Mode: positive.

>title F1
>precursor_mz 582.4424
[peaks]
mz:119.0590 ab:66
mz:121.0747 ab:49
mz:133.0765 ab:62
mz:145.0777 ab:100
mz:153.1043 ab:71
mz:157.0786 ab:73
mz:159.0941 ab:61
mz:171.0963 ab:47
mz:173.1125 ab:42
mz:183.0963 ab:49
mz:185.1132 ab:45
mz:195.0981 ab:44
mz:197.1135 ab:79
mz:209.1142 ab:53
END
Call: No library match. No confident formula. By mass alone: 133.0765 C8H9N2+. RT 7.0 min.

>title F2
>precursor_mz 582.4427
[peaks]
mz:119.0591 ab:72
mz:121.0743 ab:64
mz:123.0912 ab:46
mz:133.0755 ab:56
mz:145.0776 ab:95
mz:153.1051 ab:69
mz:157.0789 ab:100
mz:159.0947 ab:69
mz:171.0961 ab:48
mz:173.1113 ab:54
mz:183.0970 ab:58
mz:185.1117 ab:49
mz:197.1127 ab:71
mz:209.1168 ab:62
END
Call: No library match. No confident formula. By mass alone: 133.0755 C8H9N2+, 123.0912 C7H11N2+. RT 7.0 min.

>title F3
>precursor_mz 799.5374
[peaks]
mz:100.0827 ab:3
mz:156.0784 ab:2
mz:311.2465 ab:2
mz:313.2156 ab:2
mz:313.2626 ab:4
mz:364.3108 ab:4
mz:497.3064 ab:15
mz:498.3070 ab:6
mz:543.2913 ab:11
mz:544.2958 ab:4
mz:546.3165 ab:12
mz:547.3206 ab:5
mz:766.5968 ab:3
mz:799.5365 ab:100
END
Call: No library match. No confident formula. RT 7.0 min.

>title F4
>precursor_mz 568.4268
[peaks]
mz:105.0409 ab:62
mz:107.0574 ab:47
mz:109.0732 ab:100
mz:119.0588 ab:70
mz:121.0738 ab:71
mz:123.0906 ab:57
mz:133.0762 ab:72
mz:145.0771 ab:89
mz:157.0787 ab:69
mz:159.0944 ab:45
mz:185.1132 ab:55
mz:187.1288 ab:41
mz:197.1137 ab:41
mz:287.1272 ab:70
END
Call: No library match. No confident formula. By mass alone: 133.0762 C8H9N2+. RT 7.0 min.

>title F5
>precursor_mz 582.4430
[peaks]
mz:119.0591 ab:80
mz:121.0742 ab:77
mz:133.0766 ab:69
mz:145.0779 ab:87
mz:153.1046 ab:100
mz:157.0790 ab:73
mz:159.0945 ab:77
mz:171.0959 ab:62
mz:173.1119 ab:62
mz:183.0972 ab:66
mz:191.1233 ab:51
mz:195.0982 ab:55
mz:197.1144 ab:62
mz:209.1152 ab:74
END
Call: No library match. No confident formula. By mass alone: 133.0766 C8H9N2+. RT 7.0 min.

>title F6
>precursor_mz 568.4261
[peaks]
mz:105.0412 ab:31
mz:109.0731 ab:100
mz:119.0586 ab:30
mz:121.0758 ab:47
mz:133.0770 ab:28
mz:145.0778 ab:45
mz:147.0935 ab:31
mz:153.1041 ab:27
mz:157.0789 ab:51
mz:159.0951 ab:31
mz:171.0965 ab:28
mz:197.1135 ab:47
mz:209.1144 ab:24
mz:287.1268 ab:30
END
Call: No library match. No confident formula. By mass alone: 121.0758 C7H9N2+. RT 7.0 min.

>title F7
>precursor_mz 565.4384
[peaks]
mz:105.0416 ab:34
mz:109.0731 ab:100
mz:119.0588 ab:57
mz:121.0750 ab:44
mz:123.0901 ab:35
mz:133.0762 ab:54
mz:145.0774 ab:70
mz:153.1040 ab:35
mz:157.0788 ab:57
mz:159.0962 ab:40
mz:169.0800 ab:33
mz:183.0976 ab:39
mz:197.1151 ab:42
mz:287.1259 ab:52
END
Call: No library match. No confident formula. By mass alone: 133.0762 C8H9N2+. RT 7.0 min.

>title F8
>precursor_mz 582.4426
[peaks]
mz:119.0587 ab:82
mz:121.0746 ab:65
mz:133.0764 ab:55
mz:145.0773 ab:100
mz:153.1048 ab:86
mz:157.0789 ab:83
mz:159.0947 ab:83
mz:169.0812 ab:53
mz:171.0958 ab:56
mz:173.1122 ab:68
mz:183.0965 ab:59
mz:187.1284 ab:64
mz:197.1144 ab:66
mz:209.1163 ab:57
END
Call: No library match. No confident formula. By mass alone: 133.0764 C8H9N2+. RT 7.0 min.

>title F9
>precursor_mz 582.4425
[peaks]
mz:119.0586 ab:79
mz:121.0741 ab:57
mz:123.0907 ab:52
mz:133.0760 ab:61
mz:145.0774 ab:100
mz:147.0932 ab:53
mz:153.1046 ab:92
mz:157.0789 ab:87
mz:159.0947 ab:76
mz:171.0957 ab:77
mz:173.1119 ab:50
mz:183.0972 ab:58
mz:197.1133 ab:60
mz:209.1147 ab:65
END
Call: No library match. No confident formula. By mass alone: 133.0760 C8H9N2+. RT 7.1 min.

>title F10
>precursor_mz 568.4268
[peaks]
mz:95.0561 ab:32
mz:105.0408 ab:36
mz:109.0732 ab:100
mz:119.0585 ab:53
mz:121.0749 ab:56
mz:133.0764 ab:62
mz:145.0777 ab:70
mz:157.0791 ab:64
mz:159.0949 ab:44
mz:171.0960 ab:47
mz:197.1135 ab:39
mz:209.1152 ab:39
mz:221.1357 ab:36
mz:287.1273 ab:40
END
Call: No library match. No confident formula. By mass alone: 133.0764 C8H9N2+. RT 7.1 min.

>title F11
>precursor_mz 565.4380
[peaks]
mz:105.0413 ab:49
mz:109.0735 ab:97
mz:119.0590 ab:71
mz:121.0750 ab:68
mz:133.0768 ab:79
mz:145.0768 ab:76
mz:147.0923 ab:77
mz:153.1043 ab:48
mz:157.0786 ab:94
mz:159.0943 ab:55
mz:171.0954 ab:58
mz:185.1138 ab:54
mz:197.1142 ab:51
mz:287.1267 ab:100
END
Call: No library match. No confident formula. By mass alone: 147.0923 C9H11N2+. RT 7.1 min.

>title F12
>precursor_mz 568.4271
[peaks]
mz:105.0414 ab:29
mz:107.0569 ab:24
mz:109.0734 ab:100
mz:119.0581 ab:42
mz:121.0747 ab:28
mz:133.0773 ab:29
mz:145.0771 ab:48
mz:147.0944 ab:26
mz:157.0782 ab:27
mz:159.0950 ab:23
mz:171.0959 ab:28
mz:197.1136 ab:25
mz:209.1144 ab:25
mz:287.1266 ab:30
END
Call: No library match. No confident formula. RT 7.1 min.

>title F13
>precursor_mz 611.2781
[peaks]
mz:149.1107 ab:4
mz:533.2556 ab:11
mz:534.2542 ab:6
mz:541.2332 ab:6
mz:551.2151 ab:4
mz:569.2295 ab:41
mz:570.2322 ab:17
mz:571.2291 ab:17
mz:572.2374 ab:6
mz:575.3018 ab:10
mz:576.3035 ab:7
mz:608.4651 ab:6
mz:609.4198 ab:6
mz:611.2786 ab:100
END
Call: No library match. No confident formula. Mass differences fit HCl to 575.3018, C3H6 to 569.2295. RT 7.2 min.

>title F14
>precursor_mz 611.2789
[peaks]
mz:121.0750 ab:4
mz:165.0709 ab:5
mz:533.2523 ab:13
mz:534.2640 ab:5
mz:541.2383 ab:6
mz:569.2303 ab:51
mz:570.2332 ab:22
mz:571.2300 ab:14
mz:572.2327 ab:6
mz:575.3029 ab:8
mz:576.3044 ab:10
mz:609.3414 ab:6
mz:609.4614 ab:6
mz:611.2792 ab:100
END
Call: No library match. No confident formula. Mass differences fit C3H6 to 569.2303. RT 7.3 min.

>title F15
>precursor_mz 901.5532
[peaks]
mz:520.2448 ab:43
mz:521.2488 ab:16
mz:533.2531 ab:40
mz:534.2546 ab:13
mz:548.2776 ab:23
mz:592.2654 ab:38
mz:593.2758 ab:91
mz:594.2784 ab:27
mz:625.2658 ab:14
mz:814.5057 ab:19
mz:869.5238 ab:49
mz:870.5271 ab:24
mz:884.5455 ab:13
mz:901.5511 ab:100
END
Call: Ion formula probably C55H73N4O7+. The call may need more than this one scan. Confidence 0.51. RT 7.5 min.
Fragment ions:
  520.2448 = C29H34N3O6+
  593.2758 = C35H37N4O5+
  625.2658 = C35H37N4O7+
  814.5057 = C53H68NO6+
  869.5238 = C54H69N4O6+
  884.5455 = C55H72N4O6+•
  901.5511 = C55H73N4O7+ (precursor)
Chance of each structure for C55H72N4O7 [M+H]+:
  0.23 C=Cc1c(C)c2cc3nc(c4c5[nH]c(cc6nc(cc1[nH]2)C(C=O)=C6CC)c(C)c5C(=O)C4(O)C(=O)OC)C(CCC(=O)OCC=C(C)CCCC(C)CCCC(C)CCCC(C)C)C3C
  0.77 other

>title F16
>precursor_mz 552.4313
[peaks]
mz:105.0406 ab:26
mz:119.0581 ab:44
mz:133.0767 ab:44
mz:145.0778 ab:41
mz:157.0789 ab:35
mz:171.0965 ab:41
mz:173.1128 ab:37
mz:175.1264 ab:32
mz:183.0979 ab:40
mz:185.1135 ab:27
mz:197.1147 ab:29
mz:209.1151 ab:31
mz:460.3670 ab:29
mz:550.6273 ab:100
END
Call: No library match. No confident formula. RT 7.5 min.

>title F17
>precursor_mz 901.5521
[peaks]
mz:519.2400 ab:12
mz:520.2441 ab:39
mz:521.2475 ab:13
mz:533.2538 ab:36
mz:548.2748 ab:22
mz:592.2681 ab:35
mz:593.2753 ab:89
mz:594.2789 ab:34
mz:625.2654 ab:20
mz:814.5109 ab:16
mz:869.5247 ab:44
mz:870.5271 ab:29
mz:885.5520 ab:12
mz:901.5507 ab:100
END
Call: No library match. No confident formula. Mass differences fit CH4O to 869.5247. RT 7.5 min.

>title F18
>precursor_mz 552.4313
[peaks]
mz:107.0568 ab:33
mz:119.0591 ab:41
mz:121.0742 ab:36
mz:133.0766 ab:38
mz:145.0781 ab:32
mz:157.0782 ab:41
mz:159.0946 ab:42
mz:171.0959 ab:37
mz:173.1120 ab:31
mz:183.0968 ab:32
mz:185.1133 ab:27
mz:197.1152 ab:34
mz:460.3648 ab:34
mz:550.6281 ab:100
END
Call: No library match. No confident formula. By mass alone: 133.0766 C8H9N2+. RT 7.6 min.

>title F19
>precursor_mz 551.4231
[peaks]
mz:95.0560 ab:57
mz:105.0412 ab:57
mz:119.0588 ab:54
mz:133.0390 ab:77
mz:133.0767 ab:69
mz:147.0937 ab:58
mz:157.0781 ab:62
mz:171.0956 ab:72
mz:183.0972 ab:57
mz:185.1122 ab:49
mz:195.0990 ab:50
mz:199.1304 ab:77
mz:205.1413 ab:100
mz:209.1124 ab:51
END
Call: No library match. No confident formula. RT 7.7 min.

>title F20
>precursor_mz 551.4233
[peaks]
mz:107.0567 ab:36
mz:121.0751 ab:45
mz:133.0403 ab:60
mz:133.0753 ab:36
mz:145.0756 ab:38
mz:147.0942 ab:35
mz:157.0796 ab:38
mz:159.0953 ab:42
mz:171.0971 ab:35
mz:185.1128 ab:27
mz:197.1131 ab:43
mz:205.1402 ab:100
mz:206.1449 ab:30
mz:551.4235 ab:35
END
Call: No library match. No confident formula. By mass alone: 145.0756 C9H9N2+. RT 7.8 min.

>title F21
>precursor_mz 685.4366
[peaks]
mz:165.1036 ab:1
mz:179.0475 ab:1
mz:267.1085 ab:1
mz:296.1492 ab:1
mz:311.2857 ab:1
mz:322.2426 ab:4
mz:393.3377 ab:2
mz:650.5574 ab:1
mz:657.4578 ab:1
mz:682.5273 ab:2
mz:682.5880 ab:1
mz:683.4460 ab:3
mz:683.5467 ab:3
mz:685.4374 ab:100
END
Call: Ion formula C42H63NaO4P+; adduct and structure open. Another ion of the same compound would help confirm this. RT 7.9 min.

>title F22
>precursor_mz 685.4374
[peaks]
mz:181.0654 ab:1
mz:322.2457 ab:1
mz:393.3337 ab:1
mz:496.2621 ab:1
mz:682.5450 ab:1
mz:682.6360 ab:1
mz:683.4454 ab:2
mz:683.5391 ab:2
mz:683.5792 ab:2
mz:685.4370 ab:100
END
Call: Ion formula C42H63NaO4P+; adduct and structure open. Another ion of the same compound would help confirm this. RT 7.9 min.

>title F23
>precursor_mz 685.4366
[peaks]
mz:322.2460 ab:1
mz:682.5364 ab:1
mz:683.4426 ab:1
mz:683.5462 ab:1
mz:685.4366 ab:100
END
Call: Ion formula C42H63NaO4P+; adduct and structure open. Another ion of the same compound would help confirm this. RT 7.9 min.

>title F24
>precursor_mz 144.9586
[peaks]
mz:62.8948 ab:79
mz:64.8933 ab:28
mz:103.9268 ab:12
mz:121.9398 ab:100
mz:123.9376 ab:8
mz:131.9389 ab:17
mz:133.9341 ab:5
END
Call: Likely inorganic or metal-containing ion. Confidence 0.80. RT 8.1 min.

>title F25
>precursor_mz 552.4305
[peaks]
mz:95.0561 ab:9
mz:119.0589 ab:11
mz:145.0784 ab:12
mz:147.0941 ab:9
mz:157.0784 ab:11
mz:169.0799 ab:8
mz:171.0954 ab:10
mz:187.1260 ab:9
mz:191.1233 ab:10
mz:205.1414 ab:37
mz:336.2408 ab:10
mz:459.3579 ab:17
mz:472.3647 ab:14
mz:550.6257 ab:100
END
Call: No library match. No confident formula. RT 8.3 min.

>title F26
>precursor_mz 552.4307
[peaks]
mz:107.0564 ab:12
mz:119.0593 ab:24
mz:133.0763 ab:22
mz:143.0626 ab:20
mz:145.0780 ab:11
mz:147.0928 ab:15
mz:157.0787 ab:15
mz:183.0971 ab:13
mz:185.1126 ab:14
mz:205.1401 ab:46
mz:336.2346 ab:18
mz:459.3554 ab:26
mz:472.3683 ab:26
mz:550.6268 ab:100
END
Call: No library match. No confident formula. By mass alone: 133.0763 C8H9N2+. RT 8.3 min.

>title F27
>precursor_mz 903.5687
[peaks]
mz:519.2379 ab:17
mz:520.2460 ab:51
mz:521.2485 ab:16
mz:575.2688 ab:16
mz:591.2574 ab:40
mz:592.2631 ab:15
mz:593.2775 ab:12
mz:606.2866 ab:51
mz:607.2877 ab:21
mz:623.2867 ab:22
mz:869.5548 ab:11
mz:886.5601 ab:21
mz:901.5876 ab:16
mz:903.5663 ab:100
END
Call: Ion formula probably C55H75N4O7+. The call may need more than this one scan. Confidence 0.51. RT 8.4 min.
Fragment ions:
  575.2688 = C37H37NO5+•
  606.2866 = C38H40NO6+
  623.2867 = C36H39N4O6+
  886.5601 = C55H74N4O6+•
  903.5663 = C55H75N4O7+ (precursor)

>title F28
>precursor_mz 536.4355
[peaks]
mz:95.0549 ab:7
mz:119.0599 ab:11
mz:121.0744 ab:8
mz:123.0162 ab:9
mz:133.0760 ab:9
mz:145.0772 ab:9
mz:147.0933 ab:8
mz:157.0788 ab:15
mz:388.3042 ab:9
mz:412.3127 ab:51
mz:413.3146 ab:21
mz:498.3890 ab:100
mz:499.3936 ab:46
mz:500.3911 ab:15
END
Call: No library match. No confident formula. By mass alone: 133.0760 C8H9N2+, 119.0599 C7H7N2+. RT 9.0 min.

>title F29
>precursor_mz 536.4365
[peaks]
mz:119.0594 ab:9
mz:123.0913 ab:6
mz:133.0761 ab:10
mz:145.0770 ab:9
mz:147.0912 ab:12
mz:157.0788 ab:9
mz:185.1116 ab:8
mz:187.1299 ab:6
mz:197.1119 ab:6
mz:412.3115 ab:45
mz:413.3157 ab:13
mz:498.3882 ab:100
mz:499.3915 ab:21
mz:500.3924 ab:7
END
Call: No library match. No confident formula. By mass alone: 147.0912 C9H11N2+, 133.0761 C8H9N2+, 123.0913 C7H11N2+. RT 9.0 min.

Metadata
Organism or sample type: Moorena bouillonii
Mass spectrometer: impact HD
Material: cyanobacterial biomass
Setting: Guam
Shrimp association: nonshrimp
Latitude and longitude as deposited: 13.44 N, 144.64 E
Extract: dichloromethane-methanol (2:1)
Data set: Moorena bouillonii extracts
Keywords: Cyanobacterium, Moorena bouillonii
Accession: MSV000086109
